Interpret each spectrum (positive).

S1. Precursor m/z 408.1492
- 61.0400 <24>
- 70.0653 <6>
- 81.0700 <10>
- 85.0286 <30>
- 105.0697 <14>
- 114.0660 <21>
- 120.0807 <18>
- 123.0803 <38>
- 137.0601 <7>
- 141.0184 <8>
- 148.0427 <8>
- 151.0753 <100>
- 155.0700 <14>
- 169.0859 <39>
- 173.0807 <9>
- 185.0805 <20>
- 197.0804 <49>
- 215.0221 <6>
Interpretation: Low-mass fragments fit 155.0700 C8H11O3+, 141.0184 C6H5O4+, 137.0601 C8H9O2+, 123.0803 C8H11O+, 120.0807 C8H10N+, 114.0660 C4H8N3O+, 105.0697 C8H9+, 85.0286 C4H5O2+, 81.0700 C6H9+, 70.0653 C4H8N+. Commonly read as 120.0807 (phenylalanine immonium), though other structures fit. tR 1.2 min.

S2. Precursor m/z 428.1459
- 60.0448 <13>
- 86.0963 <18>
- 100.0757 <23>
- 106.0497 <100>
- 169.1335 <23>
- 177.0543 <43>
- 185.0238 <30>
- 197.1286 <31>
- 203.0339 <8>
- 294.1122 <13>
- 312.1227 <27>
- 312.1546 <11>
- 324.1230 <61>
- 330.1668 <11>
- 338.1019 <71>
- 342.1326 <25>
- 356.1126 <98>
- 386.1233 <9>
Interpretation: Low-mass fragments fit 169.1335 C9H17N2O+, 106.0497 C3H8NO3+, 100.0757 C5H10NO+, 86.0963 C5H12N+, 60.0448 C2H6NO+. Commonly read as 86.0963 (leucine or isoleucine immonium), though other structures fit. tR 1.1 min.

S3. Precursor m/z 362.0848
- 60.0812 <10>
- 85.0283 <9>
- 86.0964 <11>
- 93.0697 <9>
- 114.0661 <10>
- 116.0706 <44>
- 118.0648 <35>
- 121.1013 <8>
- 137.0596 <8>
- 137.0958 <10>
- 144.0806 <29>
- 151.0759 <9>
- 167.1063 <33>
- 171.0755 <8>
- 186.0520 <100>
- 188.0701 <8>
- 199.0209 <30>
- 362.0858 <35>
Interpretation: Ion formula probably C15H17NNaO8+. This scan alone may not settle the call. tR 1.3 min.
Peak assignments: 362.0858 = C15H17NNaO8+ (precursor) | 199.0209 = C6H8NaO6+ | 188.0701 = C11H10NO2+ | 186.0520 = C9H9NNaO2+ | 167.1063 = C10H15O2+ | 151.0759 = C9H11O2+ | 144.0806 = C10H10N+ | 137.0958 = C9H13O+ | 137.0596 = C8H9O2+ | 121.1013 = C9H13+ | 118.0648 = C8H8N+ | 116.0706 = C5H10NO2+ | 93.0697 = C7H9+ | 86.0964 = C5H12N+ | 85.0283 = C4H5O2+ | 60.0812 = C3H10N+

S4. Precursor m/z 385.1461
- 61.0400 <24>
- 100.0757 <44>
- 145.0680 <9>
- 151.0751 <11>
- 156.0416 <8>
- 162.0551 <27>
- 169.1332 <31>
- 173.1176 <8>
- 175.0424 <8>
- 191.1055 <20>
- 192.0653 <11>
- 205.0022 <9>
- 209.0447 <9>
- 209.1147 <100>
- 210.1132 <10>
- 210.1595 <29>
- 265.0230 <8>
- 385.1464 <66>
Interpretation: Mass differences fit C6H8O6 to 209.1147, C12H20O10 to 61.0400. Low-mass fragments fit 173.1176 C9H17O3+, 169.1332 C9H17N2O+, 100.0757 C5H10NO+. tR 1.1 min.

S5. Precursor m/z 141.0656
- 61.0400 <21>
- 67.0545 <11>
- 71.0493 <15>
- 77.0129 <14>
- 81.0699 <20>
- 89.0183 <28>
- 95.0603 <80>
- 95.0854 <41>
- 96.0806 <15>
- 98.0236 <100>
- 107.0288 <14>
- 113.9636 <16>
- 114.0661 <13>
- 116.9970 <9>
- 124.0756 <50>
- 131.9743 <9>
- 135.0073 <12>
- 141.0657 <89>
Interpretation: C6H9N2O2+; most likely C6H8N2O2 as [M+H]+. No structure assigned. tR 1.3 min.
Peak assignments: 141.0657 = C6H9N2O2+ (precursor) | 98.0236 = C4H4NO2+ (loss of C2H5N) | 95.0603 = C5H7N2+ (loss of CH2O2) | 77.0129 = C4HN2+ (loss of C2H8O2) | 71.0493 = C4H7O+ (loss of C2H2N2O) | 67.0545 = C5H7+ (loss of CH2N2O2)

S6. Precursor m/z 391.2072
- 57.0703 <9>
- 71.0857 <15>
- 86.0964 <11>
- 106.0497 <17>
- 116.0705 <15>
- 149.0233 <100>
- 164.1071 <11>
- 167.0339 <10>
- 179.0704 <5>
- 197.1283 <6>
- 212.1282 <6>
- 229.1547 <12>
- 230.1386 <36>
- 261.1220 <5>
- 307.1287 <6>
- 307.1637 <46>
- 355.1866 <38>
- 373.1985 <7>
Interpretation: C17H31N2O8+; most likely C17H30N2O8 as [M+H]+. No structure assigned. This scan alone may not settle the call. tR 1.2 min.
Candidates for C17H30N2O8 [M+H]+, with the chance of each: CC(C)CC(NCC(=O)C(O)C(O)C(O)CO)C(=O)N1CCCC1C(=O)O (in silico), p=13% | something else, p=87%
Peak assignments: 355.1866 = C17H27N2O6+ (loss of 2 H2O) | 307.1287 = C15H19N2O5+ (loss of C2H12O3) | 230.1386 = C11H20NO4+ | 229.1547 = C11H21N2O3+ | 212.1282 = C11H18NO3+ | 197.1283 = C10H17N2O2+ | 179.0704 = C10H11O3+ | 167.0339 = C8H7O4+ | 164.1071 = C10H14NO+ | 149.0233 = C8H5O3+ | 116.0705 = C5H10NO2+ | 106.0497 = C3H8NO3+ | 86.0964 = C5H12N+ | 71.0857 = C5H11+ | 57.0703 = C4H9+

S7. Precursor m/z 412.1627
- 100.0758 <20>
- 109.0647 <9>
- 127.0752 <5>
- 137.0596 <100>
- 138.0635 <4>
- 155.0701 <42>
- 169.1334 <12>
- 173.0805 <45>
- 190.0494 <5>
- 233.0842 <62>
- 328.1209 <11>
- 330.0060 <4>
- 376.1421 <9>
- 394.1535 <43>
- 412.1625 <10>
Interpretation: Mass differences fit H2O to 394.1535. Low-mass fragments fit 169.1334 C9H17N2O+, 155.0701 C8H11O3+, 127.0752 C7H11O2+, 109.0647 C7H9O+, 100.0758 C5H10NO+. Ranked ion formulas (unconfirmed): C16H30NO9S+ (score 0.42, explains 87%). tR 1.2 min.

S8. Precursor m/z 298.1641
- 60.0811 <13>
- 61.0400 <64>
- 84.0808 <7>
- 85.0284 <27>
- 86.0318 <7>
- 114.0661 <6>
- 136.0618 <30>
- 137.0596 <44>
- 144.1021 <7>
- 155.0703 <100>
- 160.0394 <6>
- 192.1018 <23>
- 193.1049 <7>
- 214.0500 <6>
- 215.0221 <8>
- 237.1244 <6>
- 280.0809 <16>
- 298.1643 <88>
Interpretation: C15H24NO5+; most likely C15H23NO5 as [M+H]+. No structure assigned. This scan alone may not settle the call. tR 1.2 min.
Peak assignments: 298.1643 = C15H24NO5+ (precursor) | 192.1018 = C11H14NO2+ | 160.0394 = C9H6NO2+ | 155.0703 = C8H11O3+ | 144.1021 = C7H14NO2+ | 137.0596 = C8H9O2+ | 85.0284 = C4H5O2+ | 84.0808 = C5H10N+ | 60.0811 = C3H10N+

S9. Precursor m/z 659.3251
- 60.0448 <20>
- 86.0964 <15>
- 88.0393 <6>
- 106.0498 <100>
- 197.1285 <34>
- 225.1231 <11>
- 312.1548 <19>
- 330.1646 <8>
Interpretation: Ion formula probably C28H47N6O12+. This scan alone may not settle the call. tR 1.2 min.
Candidates for C14H23N3O6 [2M+H]+, with the chance of each: CC(C)CC(NC(=O)C1CCC(=O)N1)C(=O)NC(CO)C(=O)O (in silico), p=14% | something else, p=86%
Peak assignments: 312.1548 = C14H22N3O5+ | 225.1231 = C11H17N2O3+ | 197.1285 = C10H17N2O2+ | 106.0498 = C3H8NO3+ | 88.0393 = C3H6NO2+ | 86.0964 = C5H12N+ | 60.0448 = C2H6NO+

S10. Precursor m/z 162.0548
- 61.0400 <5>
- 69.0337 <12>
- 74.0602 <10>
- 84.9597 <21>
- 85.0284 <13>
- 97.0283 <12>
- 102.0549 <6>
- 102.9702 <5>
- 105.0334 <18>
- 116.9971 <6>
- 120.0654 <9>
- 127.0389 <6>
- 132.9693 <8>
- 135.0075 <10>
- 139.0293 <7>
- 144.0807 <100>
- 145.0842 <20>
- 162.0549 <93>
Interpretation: Ion formula C9H8NO2+; adduct and structure open. This scan alone may not settle the call. tR 1.2 min.

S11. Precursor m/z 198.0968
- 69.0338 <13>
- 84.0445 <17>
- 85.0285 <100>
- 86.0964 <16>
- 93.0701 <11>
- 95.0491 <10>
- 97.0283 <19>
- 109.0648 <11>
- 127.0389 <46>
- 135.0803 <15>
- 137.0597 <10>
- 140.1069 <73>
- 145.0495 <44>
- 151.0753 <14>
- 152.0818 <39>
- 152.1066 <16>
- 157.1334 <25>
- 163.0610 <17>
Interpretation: C6H16NO6+; most likely C6H12O6 as [M+NH4]+. No structure assigned. tR 1.2 min.
Peak assignments: 145.0495 = C6H9O4+ (loss of 2 H2O + NH3) | 127.0389 = C6H7O3+ (loss of H9NO3) | 97.0283 = C5H5O2+ | 85.0285 = C4H5O2+ | 69.0338 = C4H5O+

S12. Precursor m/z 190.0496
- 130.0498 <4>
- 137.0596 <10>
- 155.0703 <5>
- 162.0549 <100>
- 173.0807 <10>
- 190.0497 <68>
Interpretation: Tentatively Kynurenic acid, O=C(O)c1cc(=O)c2ccccc2[nH]1 (C10H7NO3, [M+H]+). This scan alone may not settle the call. tR 1.1 min.
Candidates for C10H7NO3 [M+H]+, with the chance of each: Kynurenic acid, O=C(O)c1cc(=O)c2ccccc2[nH]1, p=59% | 8-hydroxy-2-quinolinecarboxylic acid, O=C(O)c1ccc2cccc(O)c2n1, p=6% | something else, p=35%
Peak assignments: 190.0497 = C10H8NO3+ (precursor) | 162.0549 = C9H8NO2+ (loss of CO)

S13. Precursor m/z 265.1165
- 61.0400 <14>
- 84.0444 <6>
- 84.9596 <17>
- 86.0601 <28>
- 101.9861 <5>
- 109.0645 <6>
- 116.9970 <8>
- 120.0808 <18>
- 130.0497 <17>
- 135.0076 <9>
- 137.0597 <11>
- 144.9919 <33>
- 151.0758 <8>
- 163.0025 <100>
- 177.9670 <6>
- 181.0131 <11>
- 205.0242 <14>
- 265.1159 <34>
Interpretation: C11H18N2NaO4+; most likely C11H18N2O4 as [M+Na]+. No structure assigned. Much of the strong signal is not assigned to this ion. tR 1.3 min.

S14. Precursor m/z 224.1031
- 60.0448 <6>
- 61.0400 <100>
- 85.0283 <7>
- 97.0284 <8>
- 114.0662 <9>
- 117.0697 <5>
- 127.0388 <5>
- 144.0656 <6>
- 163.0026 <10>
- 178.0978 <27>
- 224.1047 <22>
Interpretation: Ion formula probably C10H14N3O3+. tR 1.2 min.
Peak assignments: 224.1047 = C10H14N3O3+ (precursor) | 178.0978 = C9H12N3O+ (loss of CH2O2) | 144.0656 = C6H10NO3+ (loss of C4H4N2) | 127.0388 = C6H7O3+ (loss of C4H7N3) | 117.0697 = C9H9+ | 114.0662 = C4H8N3O+ | 97.0284 = C5H5O2+ | 85.0283 = C4H5O2+ | 60.0448 = C2H6NO+

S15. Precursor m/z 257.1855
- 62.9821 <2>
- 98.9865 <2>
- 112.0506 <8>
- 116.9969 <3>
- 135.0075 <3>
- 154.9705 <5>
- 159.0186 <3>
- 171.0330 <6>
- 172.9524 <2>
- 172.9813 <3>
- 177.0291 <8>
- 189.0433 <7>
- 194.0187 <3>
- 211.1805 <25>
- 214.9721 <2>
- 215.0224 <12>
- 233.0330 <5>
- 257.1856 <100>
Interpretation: Ion formula C13H25N2O3+; adduct and structure open. This scan alone may not settle the call. tR 1.2 min.

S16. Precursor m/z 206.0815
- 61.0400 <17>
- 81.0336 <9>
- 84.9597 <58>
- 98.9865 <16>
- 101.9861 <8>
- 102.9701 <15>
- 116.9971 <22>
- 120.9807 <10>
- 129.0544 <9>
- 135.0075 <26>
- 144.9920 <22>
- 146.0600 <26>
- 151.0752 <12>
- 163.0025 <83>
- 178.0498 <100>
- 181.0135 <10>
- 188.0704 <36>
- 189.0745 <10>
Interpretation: Likely calcium adduct ion: CaC5H16N3O3+. tR 1.2 min.

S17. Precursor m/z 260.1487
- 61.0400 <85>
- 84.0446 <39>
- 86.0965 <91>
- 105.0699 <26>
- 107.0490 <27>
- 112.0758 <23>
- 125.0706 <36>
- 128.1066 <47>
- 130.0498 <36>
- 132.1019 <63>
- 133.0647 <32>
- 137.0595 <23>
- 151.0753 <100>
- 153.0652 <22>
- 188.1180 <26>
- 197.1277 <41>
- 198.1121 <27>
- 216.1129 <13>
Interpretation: Ion formula probably C12H22NO5+. tR 1.2 min.
Peak assignments: 198.1121 = C10H16NO3+ (loss of C2H6O2) | 151.0753 = C9H11O2+ | 137.0595 = C8H9O2+ | 133.0647 = C9H9O+ | 107.0490 = C7H7O+ | 105.0699 = C8H9+

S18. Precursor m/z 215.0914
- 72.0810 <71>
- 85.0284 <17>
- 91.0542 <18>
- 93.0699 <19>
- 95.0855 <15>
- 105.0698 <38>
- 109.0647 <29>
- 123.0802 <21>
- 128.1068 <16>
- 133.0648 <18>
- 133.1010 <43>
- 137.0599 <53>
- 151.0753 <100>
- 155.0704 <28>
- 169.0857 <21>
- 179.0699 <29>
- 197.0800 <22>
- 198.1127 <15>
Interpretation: C10H15O5+; most likely C10H14O5 as [M+H]+. No structure assigned. tR 1.1 min.
Peak assignments: 197.0800 = C10H13O4+ (loss of H2O) | 179.0699 = C10H11O3+ (loss of 2 H2O) | 169.0857 = C9H13O3+ (loss of CH2O2) | 155.0704 = C8H11O3+ (loss of C2H4O2) | 151.0753 = C9H11O2+ (loss of CH2O2 + H2O) | 137.0599 = C8H9O2+ (loss of C2H6O3) | 133.0648 = C9H9O+ (loss of CH6O4) | 123.0802 = C8H11O+ (loss of C2H4O4) | 109.0647 = C7H9O+ | 105.0698 = C8H9+ | 95.0855 = C7H11+ | 93.0699 = C7H9+ | 91.0542 = C7H7+ | 85.0284 = C4H5O2+

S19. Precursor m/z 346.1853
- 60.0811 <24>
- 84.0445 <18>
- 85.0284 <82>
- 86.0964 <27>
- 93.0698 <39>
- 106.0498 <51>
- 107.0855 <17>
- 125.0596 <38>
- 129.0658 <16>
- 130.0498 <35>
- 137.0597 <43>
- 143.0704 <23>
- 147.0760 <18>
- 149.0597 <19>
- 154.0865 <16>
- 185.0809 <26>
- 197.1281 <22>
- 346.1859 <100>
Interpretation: Ion formula probably C16H28NO7+. tR 1.2 min.
Peak assignments: 346.1859 = C16H28NO7+ (precursor) | 185.0809 = C9H13O4+ | 154.0865 = C8H12NO2+ | 149.0597 = C9H9O2+ | 143.0704 = C7H11O3+ | 137.0597 = C8H9O2+ | 130.0498 = C5H8NO3+ | 125.0596 = C7H9O2+ | 107.0855 = C8H11+ | 106.0498 = C3H8NO3+ | 93.0698 = C7H9+ | 86.0964 = C5H12N+ | 85.0284 = C4H5O2+ | 84.0445 = C4H6NO+ | 60.0811 = C3H10N+

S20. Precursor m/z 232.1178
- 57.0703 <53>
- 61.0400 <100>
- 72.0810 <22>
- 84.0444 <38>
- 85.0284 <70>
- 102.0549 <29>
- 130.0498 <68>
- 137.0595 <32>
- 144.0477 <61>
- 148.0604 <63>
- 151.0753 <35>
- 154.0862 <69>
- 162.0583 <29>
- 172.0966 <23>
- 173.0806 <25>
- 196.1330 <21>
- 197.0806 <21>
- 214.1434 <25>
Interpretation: C10H18NO5+; most likely C10H17NO5 as [M+H]+. No structure assigned. tR 1.1 min.
Candidates for C10H17NO5 [M+H]+, with the chance of each: CC(C)CC(=O)NC(CCC(=O)O)C(=O)O, p=19% | 2-(2-methylbutanoylamino)pentanedioic acid, CCC(C)C(=O)NC(CCC(=O)O)C(=O)O, p=10% | something else, p=71%
Peak assignments: 197.0806 = C10H13O4+ (loss of H2O + NH3) | 173.0806 = C8H13O4+ (loss of C2H5NO) | 172.0966 = C8H14NO3+ (loss of C2H4O2) | 154.0862 = C8H12NO2+ (loss of C2H6O3) | 151.0753 = C9H11O2+ (loss of CH7NO3) | 148.0604 = C5H10NO4+ (loss of C5H8O) | 137.0595 = C8H9O2+ (loss of C2H9NO3) | 130.0498 = C5H8NO3+ | 102.0549 = C4H8NO2+ | 85.0284 = C4H5O2+ | 84.0444 = C4H6NO+ | 72.0810 = C4H10N+ | 57.0703 = C4H9+

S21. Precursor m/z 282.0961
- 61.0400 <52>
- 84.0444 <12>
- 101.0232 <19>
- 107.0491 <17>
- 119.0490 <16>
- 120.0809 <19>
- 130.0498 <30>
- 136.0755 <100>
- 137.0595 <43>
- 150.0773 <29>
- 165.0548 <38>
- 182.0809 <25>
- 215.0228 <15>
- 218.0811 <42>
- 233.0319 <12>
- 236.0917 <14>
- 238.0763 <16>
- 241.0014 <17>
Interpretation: [M+H]+ of C13H15NO6, probably O=C(O)CCC(=O)NC(Cc1ccc(O)cc1)C(=O)O. tR 1.3 min.
Candidates for C13H15NO6 [M+H]+, with the chance of each: O=C(O)CCC(=O)NC(Cc1ccc(O)cc1)C(=O)O, p=71% | something else, p=29%
Peak assignments: 236.0917 = C12H14NO4+ (loss of CH2O2) | 218.0811 = C12H12NO3+ (loss of CH2O2 + H2O) | 182.0809 = C9H12NO3+ from *NC(Cc1ccc(O)cc1)C(=O)O | 165.0548 = C9H9O3+ from *C(Cc1ccc(O)cc1)C(=O)O | 137.0595 = C8H9O2+ | 136.0755 = C8H10NO+ tyrosine immonium | 130.0498 = C5H8NO3+ | 120.0809 = C8H10N+ phenylalanine immonium | 119.0490 = C8H7O+ | 107.0491 = C7H7O+ hydroxybenzyl | 101.0232 = C4H5O3+ from *C(=O)CCC(=O)O | 84.0444 = C4H6NO+

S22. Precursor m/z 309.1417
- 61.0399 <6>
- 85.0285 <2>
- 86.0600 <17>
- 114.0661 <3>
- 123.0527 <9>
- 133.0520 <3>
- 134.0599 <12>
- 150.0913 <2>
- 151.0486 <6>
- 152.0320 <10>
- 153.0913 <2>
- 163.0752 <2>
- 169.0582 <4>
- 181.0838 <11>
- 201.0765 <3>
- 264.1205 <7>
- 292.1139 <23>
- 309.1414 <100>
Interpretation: Ion formula probably C13H22N2NaO5+. tR 1.2 min.
Peak assignments: 309.1414 = C13H22N2NaO5+ (precursor) | 264.1205 = C12H19NNaO4+ (loss of CH3NO) | 201.0765 = C9H13O5+ | 181.0838 = C8H14NaO3+ | 169.0582 = C5H10N2NaO3+ | 163.0752 = C10H11O2+ | 153.0913 = C9H13O2+ | 152.0320 = C5H7NNaO3+ | 151.0486 = C5H8N2NaO2+ | 150.0913 = C9H12NO+ | 134.0599 = C8H8NO+ | 133.0520 = C8H7NO+• | 123.0527 = C4H8N2NaO+ | 86.0600 = C4H8NO+ | 85.0285 = C4H5O2+

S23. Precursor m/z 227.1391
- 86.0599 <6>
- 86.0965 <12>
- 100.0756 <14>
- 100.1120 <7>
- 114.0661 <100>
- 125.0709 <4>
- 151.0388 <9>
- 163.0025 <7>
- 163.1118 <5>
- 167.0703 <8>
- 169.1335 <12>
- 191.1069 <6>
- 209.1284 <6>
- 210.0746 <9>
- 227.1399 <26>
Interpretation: Ion formula probably C11H19N2O3+. tR 1.3 min.

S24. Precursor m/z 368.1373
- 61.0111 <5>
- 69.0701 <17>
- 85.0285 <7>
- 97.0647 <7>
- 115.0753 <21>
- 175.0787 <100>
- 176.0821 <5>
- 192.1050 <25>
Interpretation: Mass differences fit C6H8O6 to 192.1050. Low-mass fragments fit 115.0753 C6H11O2+, 97.0647 C6H9O+, 85.0285 C4H5O2+, 69.0701 C5H9+. Ranked ion formulas (unconfirmed): C14H26NO8S+ (score 0.22, explains 93%). tR 1.2 min.

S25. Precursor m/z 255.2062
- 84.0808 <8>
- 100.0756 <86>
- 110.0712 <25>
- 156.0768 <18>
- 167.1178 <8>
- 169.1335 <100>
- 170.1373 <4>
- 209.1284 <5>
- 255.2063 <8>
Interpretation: Ion formula probably C14H27N2O2+. tR 1.2 min.
Peak assignments: 255.2063 = C14H27N2O2+ (precursor) | 169.1335 = C9H17N2O+ (loss of C5H10O) | 167.1178 = C9H15N2O+ (loss of C5H12O) | 100.0756 = C5H10NO+ | 84.0808 = C5H10N+

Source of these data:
Organism: Homo sapiens
MS platform: Q Exactive
Clinical group: type 1 diabetes, overweight
Method: C18 RP-UHPLC, positive mode, Q Exactive
Material: urine
Study: IIN - Seed Urine Data
Tags: Urine, Diabetes, Human
